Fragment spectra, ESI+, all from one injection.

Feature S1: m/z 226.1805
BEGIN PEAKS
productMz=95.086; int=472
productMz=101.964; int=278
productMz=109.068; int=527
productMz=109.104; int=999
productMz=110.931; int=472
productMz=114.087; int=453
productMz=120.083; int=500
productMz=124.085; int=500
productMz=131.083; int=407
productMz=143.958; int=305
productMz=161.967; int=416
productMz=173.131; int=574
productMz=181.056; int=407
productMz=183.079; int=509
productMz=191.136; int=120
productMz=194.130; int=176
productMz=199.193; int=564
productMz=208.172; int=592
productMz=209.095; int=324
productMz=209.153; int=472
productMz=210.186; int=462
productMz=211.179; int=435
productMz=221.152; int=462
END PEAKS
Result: Ion formula probably C13H24NO2+. Much of the strong signal is not assigned to this ion. Retention 473 s.

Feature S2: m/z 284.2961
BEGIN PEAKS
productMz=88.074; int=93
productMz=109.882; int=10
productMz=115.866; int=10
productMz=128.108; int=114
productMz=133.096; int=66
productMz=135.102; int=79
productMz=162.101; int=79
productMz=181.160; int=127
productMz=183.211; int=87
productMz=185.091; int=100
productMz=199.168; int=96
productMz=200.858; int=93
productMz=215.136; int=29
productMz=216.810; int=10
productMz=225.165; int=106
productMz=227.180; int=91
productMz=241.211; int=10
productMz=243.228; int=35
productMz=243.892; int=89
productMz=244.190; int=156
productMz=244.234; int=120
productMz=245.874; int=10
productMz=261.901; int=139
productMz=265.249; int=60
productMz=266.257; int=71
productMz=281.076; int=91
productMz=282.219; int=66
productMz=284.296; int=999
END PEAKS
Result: Ion formula probably C18H38NO+. Retention 475 s.

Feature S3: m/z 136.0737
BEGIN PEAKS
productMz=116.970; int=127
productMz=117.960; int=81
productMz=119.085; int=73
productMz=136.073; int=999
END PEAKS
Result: Ion formula probably C6H11NNaO+. Retention 495 s.

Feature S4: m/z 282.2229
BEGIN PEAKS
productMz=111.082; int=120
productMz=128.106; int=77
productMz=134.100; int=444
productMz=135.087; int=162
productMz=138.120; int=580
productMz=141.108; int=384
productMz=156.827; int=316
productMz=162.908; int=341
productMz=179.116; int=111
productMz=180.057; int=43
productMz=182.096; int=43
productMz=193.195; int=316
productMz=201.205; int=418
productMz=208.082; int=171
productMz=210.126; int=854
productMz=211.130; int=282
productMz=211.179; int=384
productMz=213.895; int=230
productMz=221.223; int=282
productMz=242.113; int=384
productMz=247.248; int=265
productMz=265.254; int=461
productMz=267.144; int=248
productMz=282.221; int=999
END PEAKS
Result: Ion formula probably C20H28N+. Much of the strong signal is not assigned to this ion. Retention 498 s.

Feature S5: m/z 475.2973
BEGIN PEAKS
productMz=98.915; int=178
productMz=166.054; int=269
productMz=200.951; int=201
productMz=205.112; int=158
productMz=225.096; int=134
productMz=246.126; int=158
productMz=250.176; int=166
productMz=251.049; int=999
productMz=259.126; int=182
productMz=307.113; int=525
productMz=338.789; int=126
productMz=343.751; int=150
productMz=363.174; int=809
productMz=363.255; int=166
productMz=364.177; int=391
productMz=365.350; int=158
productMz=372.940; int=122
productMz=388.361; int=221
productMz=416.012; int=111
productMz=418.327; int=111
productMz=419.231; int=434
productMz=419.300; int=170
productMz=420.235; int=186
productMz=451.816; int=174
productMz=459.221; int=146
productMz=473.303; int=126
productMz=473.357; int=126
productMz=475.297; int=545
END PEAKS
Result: Ion formula probably C28H44O4P+. This scan alone may not settle the call. Retention 463 s.

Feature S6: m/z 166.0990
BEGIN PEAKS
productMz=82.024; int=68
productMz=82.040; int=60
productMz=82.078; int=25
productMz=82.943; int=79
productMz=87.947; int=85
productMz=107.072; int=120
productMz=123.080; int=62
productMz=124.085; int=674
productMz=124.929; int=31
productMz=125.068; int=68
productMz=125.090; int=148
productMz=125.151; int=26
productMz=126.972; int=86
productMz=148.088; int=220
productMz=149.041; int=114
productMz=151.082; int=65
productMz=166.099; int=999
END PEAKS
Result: Ion formula probably C8H12N3O+. This scan alone may not settle the call. Retention 483 s.

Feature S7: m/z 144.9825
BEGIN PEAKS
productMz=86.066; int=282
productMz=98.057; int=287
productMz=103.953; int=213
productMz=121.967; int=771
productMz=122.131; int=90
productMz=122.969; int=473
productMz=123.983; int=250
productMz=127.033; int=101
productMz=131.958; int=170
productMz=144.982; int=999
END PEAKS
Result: Probably not a sample metabolite as such: iron adduct ion, FeC3H7NO2+. This scan alone may not settle the call. Confidence 0.93. Retention 474 s.

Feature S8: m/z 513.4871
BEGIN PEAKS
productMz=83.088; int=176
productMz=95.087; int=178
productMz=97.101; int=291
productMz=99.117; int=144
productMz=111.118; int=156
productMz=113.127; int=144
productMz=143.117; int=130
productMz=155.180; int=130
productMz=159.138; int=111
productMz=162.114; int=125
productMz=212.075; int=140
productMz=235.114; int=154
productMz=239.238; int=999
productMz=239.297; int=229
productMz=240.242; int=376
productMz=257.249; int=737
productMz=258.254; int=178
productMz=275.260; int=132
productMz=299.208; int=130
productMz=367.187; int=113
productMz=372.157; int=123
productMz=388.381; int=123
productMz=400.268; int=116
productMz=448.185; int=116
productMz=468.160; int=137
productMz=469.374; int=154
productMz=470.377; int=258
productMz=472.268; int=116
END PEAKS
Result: Ion formula probably C32H65O4+. This scan alone may not settle the call. Much of the strong signal is not assigned to this ion. Retention 470 s.

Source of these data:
Sample origin: Pan troglodytes
Mass spectrometer: maXis
Preparation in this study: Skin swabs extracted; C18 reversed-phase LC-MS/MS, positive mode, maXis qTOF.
Material: skin swab
Method: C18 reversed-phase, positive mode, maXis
Project: Skin of the Hadza - C18-LC-MS/MS Positive Polarity
